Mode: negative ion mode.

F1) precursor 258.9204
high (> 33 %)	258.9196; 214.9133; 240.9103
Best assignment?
Reads as inorganic or metal-containing ion. Confidence 0.80. Observed at 26.4 min. CE 35.

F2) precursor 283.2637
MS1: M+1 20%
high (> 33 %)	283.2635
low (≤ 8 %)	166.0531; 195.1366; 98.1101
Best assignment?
Best ion formula, uncertain: C18H35O2-. Observed at 27.1 min. CE 35.

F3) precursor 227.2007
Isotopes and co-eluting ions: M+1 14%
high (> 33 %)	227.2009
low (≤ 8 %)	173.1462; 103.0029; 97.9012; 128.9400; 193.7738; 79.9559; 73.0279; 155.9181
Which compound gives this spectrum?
Best ion formula, uncertain: C14H27O2-. This scan alone may not settle the call. Observed at 26.5 min. CE 35.

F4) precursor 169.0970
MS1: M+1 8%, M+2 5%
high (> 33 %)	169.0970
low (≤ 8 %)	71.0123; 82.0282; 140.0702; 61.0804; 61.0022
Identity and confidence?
Ion formula C8H13N2O2-; adduct and structure open. This scan alone may not settle the call. Observed at 26.6 min. CE 35.

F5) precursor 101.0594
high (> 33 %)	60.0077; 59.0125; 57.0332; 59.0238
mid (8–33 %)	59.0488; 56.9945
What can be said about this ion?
Precursor loses C3H6 to 59.0125. The spectrum may be mixed. Observed at 26.7 min. CE 35.

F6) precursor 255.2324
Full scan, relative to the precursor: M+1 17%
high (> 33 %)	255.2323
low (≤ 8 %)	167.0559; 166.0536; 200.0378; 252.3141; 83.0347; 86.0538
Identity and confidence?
Best ion formula, uncertain: C16H31O2-. Observed at 26.7 min. CE 35.

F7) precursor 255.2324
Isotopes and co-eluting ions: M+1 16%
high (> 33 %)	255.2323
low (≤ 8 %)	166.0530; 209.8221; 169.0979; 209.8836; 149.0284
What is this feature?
Best ion formula, uncertain: C16H31O2-. Observed at 27.1 min. CE 35.

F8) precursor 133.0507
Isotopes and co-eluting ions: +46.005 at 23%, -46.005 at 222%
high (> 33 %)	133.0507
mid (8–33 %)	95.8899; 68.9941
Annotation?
Best ion formula, uncertain: C5H9O4-. This scan alone may not settle the call. Observed at 26.9 min. CE 35.

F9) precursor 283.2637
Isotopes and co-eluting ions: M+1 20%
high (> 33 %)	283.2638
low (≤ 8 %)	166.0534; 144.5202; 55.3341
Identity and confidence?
Ion formula C18H35O2-; adduct and structure open. This scan alone may not settle the call. Observed at 26.7 min. CE 35.

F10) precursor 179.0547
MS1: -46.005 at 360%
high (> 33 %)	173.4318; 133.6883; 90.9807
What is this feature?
Best ion formula, uncertain: C6H11O6-. Another ion of the same compound would help confirm this. Some main peaks are unassigned, so the spectrum may be mixed. Observed at 26.7 min. CE 35.

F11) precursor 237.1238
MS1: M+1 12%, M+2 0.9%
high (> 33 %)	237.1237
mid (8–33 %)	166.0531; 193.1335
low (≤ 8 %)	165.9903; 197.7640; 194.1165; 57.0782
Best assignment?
Best ion formula, uncertain: C12H17N2O3-. This scan alone may not settle the call. Observed at 26.6 min. CE 35.

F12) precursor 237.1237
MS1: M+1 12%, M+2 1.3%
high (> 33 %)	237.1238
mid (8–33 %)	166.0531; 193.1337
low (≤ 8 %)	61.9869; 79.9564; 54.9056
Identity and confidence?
Best ion formula, uncertain: C12H17N2O3-. This scan alone may not settle the call. Observed at 27.0 min. CE 35.

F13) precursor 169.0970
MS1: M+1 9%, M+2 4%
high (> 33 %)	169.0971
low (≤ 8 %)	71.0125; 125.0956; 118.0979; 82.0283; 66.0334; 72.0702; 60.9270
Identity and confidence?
Best ion formula, uncertain: C8H13N2O2-. This spectrum alone may not be enough to confirm it. Observed at 27.0 min. CE 35.

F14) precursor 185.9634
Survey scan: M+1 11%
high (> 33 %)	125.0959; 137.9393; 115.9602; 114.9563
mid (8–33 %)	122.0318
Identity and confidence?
Reads as inorganic or metal-containing ion. Confidence 0.80. Observed at 26.5 min. CE 35.

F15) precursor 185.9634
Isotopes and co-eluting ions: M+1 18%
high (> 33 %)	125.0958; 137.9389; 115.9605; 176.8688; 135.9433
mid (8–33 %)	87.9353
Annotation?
Reads as inorganic or metal-containing ion. This scan alone may not settle the call. Confidence 0.78. Observed at 27.1 min. CE 35.

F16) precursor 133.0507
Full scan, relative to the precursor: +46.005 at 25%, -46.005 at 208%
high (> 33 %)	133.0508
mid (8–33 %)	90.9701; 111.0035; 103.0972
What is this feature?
Best ion formula, uncertain: C5H9O4-. Observed at 27.3 min. CE 35.

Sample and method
Source: Mus musculus
Mass spectrometer: Thermo Q Exactive Orbitrap
Run details: time: embryonic day 15; health: normal pregnancy (euglycemic); material: fetal brain; genotype: wild type dam; treatment: 13C-glucose infusion of dam for 3 hours; chromatography: HILIC; SeQuant ZIC-HILIC (150 x 2.1mm,5um)
Project: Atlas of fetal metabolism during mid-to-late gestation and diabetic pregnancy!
